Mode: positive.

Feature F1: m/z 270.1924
{"mz_values": [60.0561,70.0655,72.0811,81.0700,84.0809,84.9598,86.0965,97.0285,98.0601,110.0710,112.0755,112.0870,116.0706,120.0810,128.1075,129.1023,138.1272,141.1020,157.1084,166.1224,182.1651,183.1491,210.1602,211.1441,212.1479,253.1660,254.1680,270.1921], "intensity_values": [4,6,3,1,4,1,9,1,5,1,3,2,1,1,1,1,1,1,2,1,1,21,1,81,11,14,1,100], "ion": ["","C4H8N+","","","C5H10N+ (C7H14N4O2 lost)","","C5H12N+ (C7H12N4O2 lost)","","C5H8NO+ (C7H16N4O lost)","","","","","","","","","","","","","C10H19N2O+ (C2H5N3O lost)","","C11H19N2O2+ (CH5N3 lost)","","C12H21N4O2+ (NH3 lost)","","C12H24N5O2+ precursor"]}
-> Tentatively cyclo(L-Leu-Arg), CC(C)CC1NC(=O)C(CCCNC(=N)N)NC1=O or a related isomer (C12H23N5O2, [M+H]+). Retention time: 0.8 min.
Candidates for C12H23N5O2 [M+H]+, with the chance of each: 36% cyclo(L-Leu-Arg), CC(C)CC1NC(=O)C(CCCNC(=N)N)NC1=O; 8% CCC(C)C1NC(=O)C(CCCNC(=N)N)NC1=O (in silico); 56% something else

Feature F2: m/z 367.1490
{"mz_values": [59.0498,70.0655,72.0812,84.0811,85.0285,86.0966,90.9765,110.0715,116.0707,120.0807,129.1021,130.0654,132.0811,136.0620,140.0685,144.0817,146.0602,148.0602,156.0804,188.0558,188.0704,191.1183,202.0857,209.1392,219.1133,223.1557,229.0965,234.0612,237.1345,251.1496,252.0724,258.1124,276.1217,332.1124,349.1399,350.1424], "intensity_values": [7,21,20,17,9,27,17,35,19,47,7,10,7,10,20,8,9,17,17,7,55,19,9,8,6,27,54,6,6,10,100,8,7,25,35,6], "ion": ["C3H7O+","C4H8N+","C4H10N+","C5H10N+","C4H5O2+","C5H12N+","","","C5H10NO2+","C8H10N+","C6H13N2O+","C9H8N+","C9H10N+","C7H8N2O+•","","C10H10N+","C9H8NO+","C5H10NO4+","C11H10N+","C7H10NO5+ (C10H13NO2 lost)","C11H10NO2+ (C6H13NO5 lost)","C11H15N2O+ (C6H8O6 lost)","C12H12NO2+ (C5H11NO5 lost)","","C12H15N2O2+ (C5H8O5 lost)","C13H21NO2+•","C13H13N2O2+ (C4H10O5 lost)","C8H12NO7+ (C9H11N lost)","","","C11H12N2O5+•","C15H16NO3+ (C2H7NO4 lost)","C15H18NO4+ (C2H5NO3 lost)","C17H18NO6+ (H2O + NH3 lost)","C17H21N2O6+ (H2O lost)",""]}
-> Tentatively 1-beta-D-Glucopyranosyl-L-tryptophan, NC(Cc1cn(C2OC(CO)C(O)C(O)C2O)c2ccccc12)C(=O)O or a related isomer (C17H22N2O7, [M+H]+). Retention time: 0.9 min.
Candidates for C17H22N2O7 [M+H]+, with the chance of each: 16% 1-beta-D-Glucopyranosyl-L-tryptophan, NC(Cc1cn(C2OC(CO)C(O)C(O)C2O)c2ccccc12)C(=O)O; 11% Tryptophan 2-C-mannoside, NC(Cc1c(C2OC(CO)C(O)C(O)C2O)[nH]c2ccccc12)C(=O)O; 73% something else

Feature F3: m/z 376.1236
{"mz_values": [60.0450,70.0656,72.0811,74.0967,84.0445,84.0811,85.0287,86.0965,98.0600,102.0549,116.0710,122.0604,126.0550,128.0340,134.0602,136.0394,138.0550,140.0681,141.0718,150.0549,151.0387,152.0705,178.0499,179.0340,179.0521,182.0453,196.0605,214.0716,220.0612,238.0709,244.0918,256.0818,298.0923,316.1019,358.1125,376.1274], "intensity_values": [5,9,12,4,9,10,9,19,5,9,7,7,3,4,9,10,9,100,8,24,11,4,23,19,4,19,40,4,3,18,3,12,5,15,3,9], "ion": ["C2H6NO+","C4H8N+","C4H10N+","","C4H6NO+","C5H10N+","C4H5O2+","C5H12N+","C5H8NO+","C4H8NO2+","C5H10NO2+","C7H8NO+","","","C8H8NO+","C7H6NO2+","C7H8NO2+","","","C8H8NO2+","C8H7O3+","","C9H8NO3+ (C6H14O7 lost)","C9H7O4+ (C6H15NO6 lost)","","C8H8NO4+ (C7H14O6 lost)","C9H10NO4+ (C6H12O6 lost)","C9H12NO5+ (C6H10O5 lost)","","C11H12NO5+ (C4H10O5 lost)","","C11H14NO6+ (C4H8O4 lost)","C13H16NO7+ (C2H6O3 lost)","C13H18NO8+ (C2H4O2 lost)","","C15H22NO10+ precursor"]}
-> Ion C15H22NO10+, likely [M+H]+ of C15H21NO10; structure open. Retention time: 0.9 min.
Candidates, with the chance of each: 7% CC(=O)NC1C(O)CC(O)(C(=O)O)OC1C(OC(C)=O)C(O)COC(C)=O as [M+H-H2O]+; 6% CC(=O)NC1C(OC(C)=O)CC2(O)OC1C(C(O)COC(C)=O)OC2=O as [M+H]+; 4% CC(=O)NC1C(O)C=C(C(=O)O)OC1C(OC(C)=O)C(O)COC(C)=O as [M+H]+ (in silico); 83% something else

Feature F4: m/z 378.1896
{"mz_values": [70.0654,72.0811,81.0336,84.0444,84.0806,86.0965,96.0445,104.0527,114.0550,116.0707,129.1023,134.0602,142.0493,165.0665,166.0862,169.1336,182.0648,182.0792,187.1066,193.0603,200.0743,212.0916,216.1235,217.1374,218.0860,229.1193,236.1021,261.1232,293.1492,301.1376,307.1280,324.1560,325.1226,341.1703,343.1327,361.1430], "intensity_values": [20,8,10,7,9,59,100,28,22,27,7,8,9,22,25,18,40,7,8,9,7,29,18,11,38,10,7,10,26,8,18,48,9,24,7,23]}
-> Fragments with one fitting formula: 142.0493 C6H8NO3+, 116.0707 C5H10NO2+, 114.0550 C5H8NO2+, 86.0965 C5H12N+, 84.0806 C5H10N+, 84.0444 C4H6NO+, 72.0811 C4H10N+, 70.0654 C4H8N+. Possible markers: 86.0965 (leucine or isoleucine immonium), 70.0654 (proline immonium). No confident formula. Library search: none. Retention time: 0.8 min.

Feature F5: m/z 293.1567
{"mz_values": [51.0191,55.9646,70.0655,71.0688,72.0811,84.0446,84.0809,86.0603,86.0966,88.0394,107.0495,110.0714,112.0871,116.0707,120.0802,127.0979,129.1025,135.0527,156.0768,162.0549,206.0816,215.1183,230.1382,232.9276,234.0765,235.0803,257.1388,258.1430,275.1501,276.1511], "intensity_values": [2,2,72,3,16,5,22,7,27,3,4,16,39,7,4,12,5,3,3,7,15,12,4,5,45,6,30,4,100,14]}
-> Fragments with one fitting formula: 116.0707 C5H10NO2+, 86.0966 C5H12N+, 86.0603 C4H8NO+, 84.0809 C5H10N+, 84.0446 C4H6NO+, 72.0811 C4H10N+, 70.0655 C4H8N+. Possible markers: 86.0966 (leucine or isoleucine immonium), 84.0809 (lysine or pipecolate immonium), 70.0655 (proline immonium). No confident formula. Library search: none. Retention time: 0.8 min.

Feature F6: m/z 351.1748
{"mz_values": [70.0655,72.0812,73.0287,84.0447,84.0811,86.0965,90.9767,97.0285,110.0601,116.0707,120.0807,132.1015,136.0756,138.0545,150.0549,155.1177,156.0655,162.0554,167.8115,174.0771,191.1183,201.1241,202.1436,210.1123,221.1282,222.1134,235.1444,249.1587,251.1391,267.1344,268.1371,297.1446,298.1474,315.1538,333.1642,334.1863], "intensity_values": [60,47,8,13,28,93,12,12,9,30,49,10,100,9,25,7,12,26,7,7,10,8,57,7,35,39,26,8,34,93,9,100,8,23,8,25], "ion": ["C4H8N+","C4H10N+","C3H5O2+","C4H6NO+","C5H10N+","C5H12N+","","C5H5O2+","C6H8NO+","C5H10NO2+","C8H10N+","C6H14NO2+","C8H10NO+","C7H8NO2+","C8H8NO2+","C8H15N2O+ (C6H12O7 lost)","C7H10NO3+ (C7H17NO5 lost)","C9H8NO2+ (C5H19NO6 lost)","","C7H12NO4+ (C7H15NO4 lost)","C11H15N2O+ (C3H12O7 lost)","C9H17N2O3+ (C5H10O5 lost)","C10H20NO3+ (C4H7NO5 lost)","C11H16NO3+ (C3H11NO5 lost)","C12H17N2O2+ (C2H10O6 lost)","C12H16NO3+ (C2H11NO5 lost)","C13H19N2O2+ (CH8O6 lost)","","C13H19N2O3+ (CH8O5 lost)","C13H19N2O4+ (CH8O4 lost)","","C14H21N2O5+ (3 H2O lost)","","C14H23N2O6+ (2 H2O lost)","C14H25N2O7+ (H2O lost)",""]}
-> Ion C14H27N2O8+, likely [M+H]+ of C14H26N2O8; structure open. Class: Carboxylic acids and derivatives. Retention time: 0.8 min.
Candidates for C14H26N2O8 [M+H]+, with the chance of each: 10% CC(C)CC(NC(=O)CNCC(=O)C(O)C(O)C(O)CO)C(=O)O (in silico); 3% CCC(C)C(NC(=O)CNCC(=O)C(O)C(O)C(O)CO)C(=O)O (in silico); 87% something else

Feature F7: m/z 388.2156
{"mz_values": [60.0561,70.0655,71.0686,72.0810,74.0604,82.0709,84.0446,84.0808,86.0965,101.0708,102.0553,110.0710,116.0706,118.0861,129.0659,129.1024,132.1019,140.0684,187.0720,203.1385,218.1729,240.0973,242.1491,243.1336,270.1932,271.1945,310.0594], "intensity_values": [6,63,6,33,8,6,47,30,100,36,7,9,26,82,15,11,14,8,9,7,6,15,14,26,58,7,8], "ion": ["","C4H8N+","","C4H10N+","C3H8NO+","","C4H6NO+","C5H10N+","C5H12N+","C4H9N2O+","C4H8NO2+","C5H8N3+","C5H10NO2+","C5H12NO2+","C5H9N2O2+","C6H13N2O+","C6H14NO2+","","C7H11N2O4+","C9H19N2O3+ (C7H11N3O3 lost)","","C10H14N3O4+ (C6H16N2O2 lost)","C11H20N3O3+ (C5H10N2O3 lost)","C11H19N2O4+ (C5H11N3O2 lost)","C12H24N5O2+ (C4H6O4 lost)","",""]}
-> Ion C16H30N5O6+, likely [M+H]+ of C16H29N5O6; structure open. A better scan would help confirm this. Retention time: 0.9 min.
Candidates for C16H29N5O6 [M+H]+, with the chance of each: 31% Gln-Gln-Leu, CC(C)CC(NC(=O)C(CCC(N)=O)NC(=O)C(N)CCC(N)=O)C(=O)O; 7% Gln-Gln-Ile, CCC(C)C(NC(=O)C(CCC(N)=O)NC(=O)C(N)CCC(N)=O)C(=O)O; 62% something else

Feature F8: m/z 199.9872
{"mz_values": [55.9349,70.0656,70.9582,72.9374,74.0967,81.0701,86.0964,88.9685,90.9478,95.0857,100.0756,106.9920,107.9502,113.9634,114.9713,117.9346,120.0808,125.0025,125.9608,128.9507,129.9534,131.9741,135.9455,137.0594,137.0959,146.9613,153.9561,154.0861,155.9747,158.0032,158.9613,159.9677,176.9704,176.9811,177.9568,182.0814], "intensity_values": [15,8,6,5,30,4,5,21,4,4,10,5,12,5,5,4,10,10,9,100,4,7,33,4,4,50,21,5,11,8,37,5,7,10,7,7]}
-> Reads as inorganic or metal-containing ion. Retention time: 0.9 min.

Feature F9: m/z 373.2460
{"mz_values": [70.0654,71.0687,72.0812,84.0445,84.0809,86.0965,87.0997,91.0053,101.0709,116.0707,129.1024,130.0500,140.0683,147.0765,148.0799,161.1799,163.0721,187.1082,199.1806,227.1757,243.1339,260.1598,261.1645,294.1661,340.6949,366.8804], "intensity_values": [10,2,9,10,11,100,4,2,4,4,8,52,2,100,8,2,2,2,29,9,3,20,2,2,2,2], "ion": ["C4H8N+","","C4H10N+","C4H6NO+","C5H10N+","C5H12N+","","","C4H9N2O+","C5H10NO2+","C6H13N2O+","C5H8NO3+","","C5H11N2O3+","","","","","C11H23N2O+ (C6H10N2O4 lost)","C12H23N2O2+ (C5H10N2O3 lost)","","C11H22N3O4+ (C6H11NO lost)","","","",""]}
-> Tentatively Ile-Ile-Gln, CCC(C)C(N)C(=O)NC(C(=O)NC(CCC(N)=O)C(=O)O)C(C)CC or a related isomer (C17H32N4O5, [M+H]+). Retention time: 1.0 min.
Candidates for C17H32N4O5 [M+H]+, with the chance of each: 12% Ile-Ile-Gln, CCC(C)C(N)C(=O)NC(C(=O)NC(CCC(N)=O)C(=O)O)C(C)CC; 4% Ile-Leu-Gln, CCC(C)C(N)C(=O)NC(CC(C)C)C(=O)NC(CCC(N)=O)C(=O)O; 3% Leu-Leu-Gln, CC(C)CC(N)C(=O)NC(CC(C)C)C(=O)NC(CCC(N)=O)C(=O)O; 81% something else

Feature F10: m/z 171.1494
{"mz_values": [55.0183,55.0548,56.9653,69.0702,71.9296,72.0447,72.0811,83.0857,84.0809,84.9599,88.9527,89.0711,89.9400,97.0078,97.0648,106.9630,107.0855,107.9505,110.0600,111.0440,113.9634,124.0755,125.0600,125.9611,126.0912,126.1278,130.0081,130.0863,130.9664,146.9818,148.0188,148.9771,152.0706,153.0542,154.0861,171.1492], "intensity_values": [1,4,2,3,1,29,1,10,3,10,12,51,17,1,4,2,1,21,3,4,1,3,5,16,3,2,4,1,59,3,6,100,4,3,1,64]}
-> Tentative composition C9H19N2O+. Some main peaks are unassigned, so the spectrum may be mixed. Retention time: 0.9 min.

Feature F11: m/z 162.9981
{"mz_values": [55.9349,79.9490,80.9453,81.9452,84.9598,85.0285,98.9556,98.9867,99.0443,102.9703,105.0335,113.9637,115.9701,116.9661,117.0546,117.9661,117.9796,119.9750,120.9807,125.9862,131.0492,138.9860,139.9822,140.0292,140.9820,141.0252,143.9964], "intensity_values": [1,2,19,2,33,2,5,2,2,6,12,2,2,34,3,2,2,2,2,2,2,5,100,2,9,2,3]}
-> Reads as inorganic or metal-containing ion. A better scan would help confirm this. Retention time: 0.8 min.

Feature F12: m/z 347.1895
{"mz_values": [60.0448,70.0655,72.0809,74.0603,84.0443,84.0808,86.0350,86.0966,102.0552,116.0708,118.0857,118.9855,120.0812,126.0547,129.1017,130.0498,132.1020,144.0659,154.0496,157.0971,159.0776,168.1026,171.0765,186.1129,189.0869,198.0867,201.1246,203.1394,205.1019,216.0985,217.0822,233.0935,279.3337,293.1486,311.1608,329.1700], "intensity_values": [11,18,23,16,5,20,100,42,5,39,4,3,4,15,4,4,15,6,6,12,4,4,14,42,43,6,4,7,5,7,30,4,4,7,6,12], "ion": ["C2H6NO+","C4H8N+","C4H10N+","C3H8NO+","C4H6NO+","C5H10N+","","C5H12N+","C4H8NO2+","C5H10NO2+","C5H12NO2+","","C8H10N+","C6H8NO2+","C6H13N2O+","","C6H14NO2+","C6H10NO3+","C7H8NO3+ (C7H19N3O3 lost)","C7H13N2O2+ (C7H14N2O4 lost)","","C9H14NO2+ (C5H13N3O4 lost)","C7H11N2O3+ (C7H16N2O3 lost)","C9H16NO3+ (C5H11N3O3 lost)","C7H13N2O4+ (C7H14N2O2 lost)","C8H12N3O3+ (C6H15NO3 lost)","C9H17N2O3+ (C5H10N2O3 lost)","C9H19N2O3+ (C5H8N2O3 lost)","","C8H14N3O4+ (C6H13NO2 lost)","C8H13N2O5+ (C6H14N2O lost)","","","","",""]}
-> Tentative composition C14H27N4O6+. A better scan would help confirm this. Retention time: 0.9 min.

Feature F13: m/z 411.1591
{"mz_values": [70.0655,72.0813,84.0446,84.0808,86.0966,116.0709,118.0861,123.0443,129.1022,134.0597,136.0756,140.0679,145.0506,150.0551,160.0388,178.0494,179.0340,182.0450,184.0595,187.0394,192.0662,196.0606,238.0712,249.1595,256.0808,295.0585,297.1086,298.0917,316.1013,317.1043,358.1132,359.1182,376.1232,377.1270,394.1278,411.1588], "intensity_values": [34,26,8,10,88,12,11,7,8,10,100,7,6,28,6,40,68,41,7,12,7,56,21,44,21,22,8,31,54,7,84,10,64,11,6,10], "ion": ["C4H8N+","C4H10N+","C4H6NO+","C5H10N+","C5H12N+","C5H10NO2+","C5H12NO2+","C7H7O2+","C6H13N2O+","C8H8NO+","C8H10NO+","","C6H9O4+","C8H8NO2+","C9H6NO2+","C9H8NO3+","C9H7O4+","C8H8NO4+","C8H10NO4+","C11H7O3+","C10H10NO3+","C9H10NO4+","","","","","C13H17N2O6+ (C2H10O5 lost)","C13H16NO7+ (C2H11NO4 lost)","C13H18NO8+ (C2H9NO3 lost)","","C15H20NO9+ (2 H2O + NH3 lost)","","C15H22NO10+ (H2O + NH3 lost)","","","C15H27N2O11+ precursor"]}
-> Tentatively CC(=O)NC1C(O)CC(O)(C(=O)O)OC1C(OC(C)=O)C(O)COC(C)=O or a related isomer (C15H23NO11, [M+NH4]+). Retention time: 0.9 min.
Candidates for C15H23NO11 [M+NH4]+, with the chance of each: 18% CC(=O)NC1C(O)CC(O)(C(=O)O)OC1C(OC(C)=O)C(O)COC(C)=O; 7% CC(=O)NC1C(O)CC(O)(C(=O)O)OC1C(O)C(COC(C)=O)OC(C)=O; 6% CC(=O)NC(C(O)CC(=O)C(=O)O)C(O)C(OC(C)=O)C(O)COC(C)=O; 69% something else

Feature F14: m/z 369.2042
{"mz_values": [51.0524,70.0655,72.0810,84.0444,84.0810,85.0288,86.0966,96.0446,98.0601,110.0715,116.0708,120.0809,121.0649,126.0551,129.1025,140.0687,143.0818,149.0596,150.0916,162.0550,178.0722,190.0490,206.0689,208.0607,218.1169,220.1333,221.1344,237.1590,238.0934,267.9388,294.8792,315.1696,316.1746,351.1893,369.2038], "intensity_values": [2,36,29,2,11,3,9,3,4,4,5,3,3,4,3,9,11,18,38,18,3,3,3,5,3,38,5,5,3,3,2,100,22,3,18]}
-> Fragments with one fitting formula: 86.0966 C5H12N+, 84.0810 C5H10N+, 72.0810 C4H10N+, 70.0655 C4H8N+. Possible markers: 70.0655 (proline immonium). No confident formula. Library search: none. Retention time: 1.0 min.

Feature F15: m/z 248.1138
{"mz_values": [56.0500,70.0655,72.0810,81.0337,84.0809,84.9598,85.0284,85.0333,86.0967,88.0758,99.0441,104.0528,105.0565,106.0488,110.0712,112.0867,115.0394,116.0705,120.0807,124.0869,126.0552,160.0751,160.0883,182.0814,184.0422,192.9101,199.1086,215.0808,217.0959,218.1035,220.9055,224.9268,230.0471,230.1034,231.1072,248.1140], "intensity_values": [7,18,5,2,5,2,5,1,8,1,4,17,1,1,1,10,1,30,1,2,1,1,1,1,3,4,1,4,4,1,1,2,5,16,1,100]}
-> Tentatively Methionylproline, CSCCC(N)C(=O)N1CCCC1C(=O)O or a related isomer (C10H18N2O3S, [M+H]+). What was isolated is the M+1 isotope of that ion. Retention time: 0.9 min.

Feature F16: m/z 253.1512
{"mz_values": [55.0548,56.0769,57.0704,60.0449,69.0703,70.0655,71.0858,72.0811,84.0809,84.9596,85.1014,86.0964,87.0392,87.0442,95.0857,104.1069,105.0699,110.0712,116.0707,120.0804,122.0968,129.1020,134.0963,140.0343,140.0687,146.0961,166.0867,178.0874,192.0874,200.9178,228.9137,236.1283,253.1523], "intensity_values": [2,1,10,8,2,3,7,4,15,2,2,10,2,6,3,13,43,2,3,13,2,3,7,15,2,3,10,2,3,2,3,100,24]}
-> Ion C11H22N2NaO3+, likely [M+Na]+ of C11H22N2O3; structure open. Retention time: 1.0 min.

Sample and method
Sample origin: Mus musculus
Mass spectrometer: Q Exactive
Method: C18 UHPLC, Q Exactive, positive mode
Material: feces
Strain: C57BL/6N
Project: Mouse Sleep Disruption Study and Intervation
